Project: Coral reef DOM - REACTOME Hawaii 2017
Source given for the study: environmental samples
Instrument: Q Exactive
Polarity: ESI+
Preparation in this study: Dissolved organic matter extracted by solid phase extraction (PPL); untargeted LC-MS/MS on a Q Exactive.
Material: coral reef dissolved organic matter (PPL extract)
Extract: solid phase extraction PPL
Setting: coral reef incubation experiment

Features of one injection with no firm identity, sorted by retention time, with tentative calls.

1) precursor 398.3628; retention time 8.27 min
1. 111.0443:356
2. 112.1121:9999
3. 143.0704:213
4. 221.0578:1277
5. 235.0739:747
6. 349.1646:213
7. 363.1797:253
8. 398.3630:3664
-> By mass alone: 112.1121 C7H14N+.

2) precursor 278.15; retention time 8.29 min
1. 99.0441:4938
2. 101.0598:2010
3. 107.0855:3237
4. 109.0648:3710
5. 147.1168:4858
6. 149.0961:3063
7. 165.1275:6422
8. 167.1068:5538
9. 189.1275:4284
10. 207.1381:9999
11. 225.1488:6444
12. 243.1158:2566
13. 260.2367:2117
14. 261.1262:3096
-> By mass alone: 165.1275 C11H17O+, 149.0961 C10H13O+, 147.1168 C11H15+, 109.0648 C7H9O+, 107.0855 C8H11+, 101.0598 C5H9O2+, 99.0441 C5H7O2+.

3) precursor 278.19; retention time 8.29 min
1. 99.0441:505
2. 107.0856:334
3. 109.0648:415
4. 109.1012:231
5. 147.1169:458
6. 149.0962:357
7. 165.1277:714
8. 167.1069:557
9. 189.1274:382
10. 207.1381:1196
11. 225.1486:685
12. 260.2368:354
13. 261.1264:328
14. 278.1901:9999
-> By mass alone: 147.1169 C11H15+, 107.0856 C8H11+.

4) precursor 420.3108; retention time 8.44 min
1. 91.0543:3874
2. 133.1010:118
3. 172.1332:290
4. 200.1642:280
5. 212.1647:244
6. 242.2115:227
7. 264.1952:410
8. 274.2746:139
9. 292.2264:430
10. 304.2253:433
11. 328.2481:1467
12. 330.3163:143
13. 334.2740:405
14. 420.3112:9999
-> By mass alone: 91.0543 C7H7+. Commonly read as 91.0543 (benzyl or tropylium), though other structures fit.

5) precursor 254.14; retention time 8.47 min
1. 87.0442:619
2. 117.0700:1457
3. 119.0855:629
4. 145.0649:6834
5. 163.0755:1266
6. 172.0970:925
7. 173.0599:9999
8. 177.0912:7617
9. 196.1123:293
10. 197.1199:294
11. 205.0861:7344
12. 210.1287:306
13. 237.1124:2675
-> By mass alone: 172.0970 C8H14NO3+, 119.0855 C9H11+, 117.0700 C9H9+, 87.0442 C4H7O2+.

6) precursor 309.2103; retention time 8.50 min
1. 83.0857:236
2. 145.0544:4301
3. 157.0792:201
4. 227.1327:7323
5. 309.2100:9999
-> Unassigned.

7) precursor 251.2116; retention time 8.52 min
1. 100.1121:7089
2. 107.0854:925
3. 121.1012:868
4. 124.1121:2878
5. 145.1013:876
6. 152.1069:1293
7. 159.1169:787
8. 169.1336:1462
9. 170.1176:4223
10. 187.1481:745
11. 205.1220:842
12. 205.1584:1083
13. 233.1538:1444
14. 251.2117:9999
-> By mass alone: 169.1336 C9H17N2O+, 124.1121 C8H14N+, 121.1012 C9H13+, 107.0854 C8H11+, 100.1121 C6H14N+.

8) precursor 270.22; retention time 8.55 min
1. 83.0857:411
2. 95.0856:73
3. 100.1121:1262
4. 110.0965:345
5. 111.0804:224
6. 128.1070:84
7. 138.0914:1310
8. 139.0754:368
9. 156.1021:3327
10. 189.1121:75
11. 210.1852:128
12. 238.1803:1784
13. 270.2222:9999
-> By mass alone: 110.0965 C7H12N+, 100.1121 C6H14N+, 83.0857 C6H11+.

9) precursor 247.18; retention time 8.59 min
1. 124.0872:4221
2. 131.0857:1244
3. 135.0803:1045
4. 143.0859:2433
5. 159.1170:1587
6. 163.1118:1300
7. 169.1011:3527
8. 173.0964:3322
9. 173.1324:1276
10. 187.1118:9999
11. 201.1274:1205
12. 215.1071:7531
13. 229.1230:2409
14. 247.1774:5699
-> By mass alone: 173.1324 C13H17+, 163.1118 C11H15O+, 159.1170 C12H15+, 143.0859 C11H11+, 131.0857 C10H11+.

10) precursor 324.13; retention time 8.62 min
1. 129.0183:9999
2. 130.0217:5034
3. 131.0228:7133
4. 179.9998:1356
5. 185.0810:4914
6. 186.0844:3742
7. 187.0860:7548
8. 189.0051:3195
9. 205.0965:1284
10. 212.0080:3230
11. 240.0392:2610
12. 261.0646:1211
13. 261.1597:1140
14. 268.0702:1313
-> Not annotated.

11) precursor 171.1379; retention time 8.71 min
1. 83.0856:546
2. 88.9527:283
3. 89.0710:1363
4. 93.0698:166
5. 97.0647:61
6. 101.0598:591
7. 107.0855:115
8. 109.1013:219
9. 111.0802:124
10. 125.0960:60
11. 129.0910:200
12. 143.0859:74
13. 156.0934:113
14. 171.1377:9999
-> By mass alone: 129.0910 C7H13O2+, 109.1013 C8H13+, 101.0598 C5H9O2+, 83.0856 C6H11+.

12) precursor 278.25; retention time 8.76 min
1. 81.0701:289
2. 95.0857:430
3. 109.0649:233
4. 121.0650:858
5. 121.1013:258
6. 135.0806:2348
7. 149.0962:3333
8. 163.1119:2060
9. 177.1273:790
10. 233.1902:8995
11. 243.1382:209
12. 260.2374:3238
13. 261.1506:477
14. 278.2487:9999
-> By mass alone: 121.0650 C8H9O+.

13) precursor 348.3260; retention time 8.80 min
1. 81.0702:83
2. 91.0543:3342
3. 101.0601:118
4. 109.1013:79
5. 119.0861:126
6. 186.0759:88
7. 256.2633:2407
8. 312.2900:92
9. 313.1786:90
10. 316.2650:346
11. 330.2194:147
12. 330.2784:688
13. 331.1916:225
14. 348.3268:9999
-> By mass alone: 91.0543 C7H7+. Commonly read as 91.0543 (benzyl or tropylium), though other structures fit.

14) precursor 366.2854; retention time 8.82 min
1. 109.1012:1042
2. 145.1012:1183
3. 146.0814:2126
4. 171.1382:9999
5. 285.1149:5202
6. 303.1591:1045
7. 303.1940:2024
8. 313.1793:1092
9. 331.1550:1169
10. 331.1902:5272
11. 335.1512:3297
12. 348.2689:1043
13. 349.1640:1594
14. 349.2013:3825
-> By mass alone: 146.0814 C6H12NO3+, 145.1012 C11H13+, 109.1012 C8H13+.

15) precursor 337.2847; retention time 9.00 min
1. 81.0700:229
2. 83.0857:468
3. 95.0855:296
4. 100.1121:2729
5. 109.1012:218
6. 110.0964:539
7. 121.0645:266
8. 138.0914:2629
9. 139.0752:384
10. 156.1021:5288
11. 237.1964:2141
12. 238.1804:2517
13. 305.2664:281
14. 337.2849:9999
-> By mass alone: 156.1021 C8H14NO2+, 138.0914 C8H12NO+, 110.0964 C7H12N+, 100.1121 C6H14N+, 95.0855 C7H11+, 83.0857 C6H11+.

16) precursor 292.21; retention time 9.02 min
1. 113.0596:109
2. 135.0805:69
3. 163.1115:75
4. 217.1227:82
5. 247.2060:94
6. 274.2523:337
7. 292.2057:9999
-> No confident match or formula.

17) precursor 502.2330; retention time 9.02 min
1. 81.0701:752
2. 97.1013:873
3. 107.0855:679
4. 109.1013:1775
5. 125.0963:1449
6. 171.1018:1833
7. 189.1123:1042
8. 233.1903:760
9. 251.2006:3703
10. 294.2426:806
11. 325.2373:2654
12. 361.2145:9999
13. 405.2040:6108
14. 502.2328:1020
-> By mass alone: 171.1018 C9H15O3+, 125.0963 C8H13O+, 109.1013 C8H13+, 107.0855 C8H11+, 97.1013 C7H13+, 81.0701 C6H9+.

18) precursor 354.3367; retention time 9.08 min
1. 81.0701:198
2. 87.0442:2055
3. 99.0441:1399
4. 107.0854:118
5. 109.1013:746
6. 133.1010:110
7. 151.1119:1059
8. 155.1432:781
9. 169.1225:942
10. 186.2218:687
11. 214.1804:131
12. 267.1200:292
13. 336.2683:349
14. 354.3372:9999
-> By mass alone: 169.1225 C10H17O2+, 155.1432 C10H19O+, 151.1119 C10H15O+, 109.1013 C8H13+, 107.0854 C8H11+, 99.0441 C5H7O2+, 87.0442 C4H7O2+, 81.0701 C6H9+.

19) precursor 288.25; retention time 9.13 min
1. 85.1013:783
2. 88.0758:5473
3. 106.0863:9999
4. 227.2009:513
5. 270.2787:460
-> By mass alone: 88.0758 C4H10NO+, 85.1013 C6H13+.

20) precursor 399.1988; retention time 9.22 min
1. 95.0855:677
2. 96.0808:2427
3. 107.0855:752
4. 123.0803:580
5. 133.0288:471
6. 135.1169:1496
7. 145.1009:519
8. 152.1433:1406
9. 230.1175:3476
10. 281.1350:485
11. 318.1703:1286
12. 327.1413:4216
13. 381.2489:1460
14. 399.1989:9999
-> By mass alone: 152.1433 C10H18N+, 145.1009 C11H13+, 135.1169 C10H15+, 107.0855 C8H11+, 96.0808 C6H10N+, 95.0855 C7H11+.

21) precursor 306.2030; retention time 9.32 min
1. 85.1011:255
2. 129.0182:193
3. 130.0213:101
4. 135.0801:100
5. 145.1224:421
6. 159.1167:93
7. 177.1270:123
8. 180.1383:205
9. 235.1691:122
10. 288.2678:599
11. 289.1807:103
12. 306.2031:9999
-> By mass alone: 145.1224 C8H17O2+, 85.1011 C6H13+.

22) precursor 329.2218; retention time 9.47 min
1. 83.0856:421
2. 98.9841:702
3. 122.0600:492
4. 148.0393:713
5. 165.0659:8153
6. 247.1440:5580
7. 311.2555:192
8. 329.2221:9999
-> By mass alone: 122.0600 C7H8NO+, 83.0856 C6H11+.

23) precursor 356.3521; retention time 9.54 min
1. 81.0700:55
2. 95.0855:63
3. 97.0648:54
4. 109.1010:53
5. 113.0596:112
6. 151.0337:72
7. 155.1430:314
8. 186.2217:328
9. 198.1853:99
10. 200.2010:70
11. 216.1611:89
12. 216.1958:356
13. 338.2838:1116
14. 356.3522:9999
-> By mass alone: 155.1430 C10H19O+, 95.0855 C7H11+.

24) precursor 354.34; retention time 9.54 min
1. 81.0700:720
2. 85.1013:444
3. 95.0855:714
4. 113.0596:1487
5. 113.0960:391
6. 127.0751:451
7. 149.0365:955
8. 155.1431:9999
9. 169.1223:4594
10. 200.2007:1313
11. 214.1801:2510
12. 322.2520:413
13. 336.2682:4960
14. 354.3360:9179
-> By mass alone: 95.0855 C7H11+, 81.0700 C6H9+.

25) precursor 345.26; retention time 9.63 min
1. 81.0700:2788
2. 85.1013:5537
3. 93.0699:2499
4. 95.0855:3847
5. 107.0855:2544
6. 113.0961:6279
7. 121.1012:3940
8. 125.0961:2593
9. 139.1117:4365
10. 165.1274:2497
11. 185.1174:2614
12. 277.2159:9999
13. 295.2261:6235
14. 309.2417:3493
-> By mass alone: 139.1117 C9H15O+, 125.0961 C8H13O+, 121.1012 C9H13+, 113.0961 C7H13O+, 107.0855 C8H11+, 95.0855 C7H11+, 85.1013 C6H13+, 81.0700 C6H9+.

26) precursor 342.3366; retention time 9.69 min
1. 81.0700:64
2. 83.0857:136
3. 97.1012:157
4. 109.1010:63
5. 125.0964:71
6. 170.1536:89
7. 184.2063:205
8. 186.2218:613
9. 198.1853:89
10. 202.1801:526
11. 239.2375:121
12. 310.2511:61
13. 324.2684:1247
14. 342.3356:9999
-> By mass alone: 125.0964 C8H13O+, 109.1010 C8H13+, 97.1012 C7H13+, 83.0857 C6H11+, 81.0700 C6H9+.

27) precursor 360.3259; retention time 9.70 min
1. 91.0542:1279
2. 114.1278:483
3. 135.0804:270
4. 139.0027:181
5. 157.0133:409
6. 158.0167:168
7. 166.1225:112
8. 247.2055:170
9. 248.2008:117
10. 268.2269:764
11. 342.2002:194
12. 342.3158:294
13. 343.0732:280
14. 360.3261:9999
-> By mass alone: 135.0804 C9H11O+, 114.1278 C7H16N+, 91.0542 C7H7+. Commonly read as 91.0542 (benzyl or tropylium), though other structures fit.

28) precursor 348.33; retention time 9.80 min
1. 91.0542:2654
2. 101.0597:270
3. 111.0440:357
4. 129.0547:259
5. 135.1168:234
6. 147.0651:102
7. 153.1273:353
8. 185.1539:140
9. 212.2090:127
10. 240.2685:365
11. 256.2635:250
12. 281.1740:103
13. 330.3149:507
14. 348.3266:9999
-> By mass alone: 135.1168 C10H15+, 129.0547 C6H9O3+, 111.0440 C6H7O2+, 101.0597 C5H9O2+, 91.0542 C7H7+. Commonly read as 91.0542 (benzyl or tropylium), though other structures fit.

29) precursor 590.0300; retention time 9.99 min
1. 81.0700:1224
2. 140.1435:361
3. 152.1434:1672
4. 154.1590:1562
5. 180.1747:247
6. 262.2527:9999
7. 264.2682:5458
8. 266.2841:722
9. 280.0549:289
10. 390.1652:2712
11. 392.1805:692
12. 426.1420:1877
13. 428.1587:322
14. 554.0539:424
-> By mass alone: 154.1590 C10H20N+, 152.1434 C10H18N+, 81.0700 C6H9+.
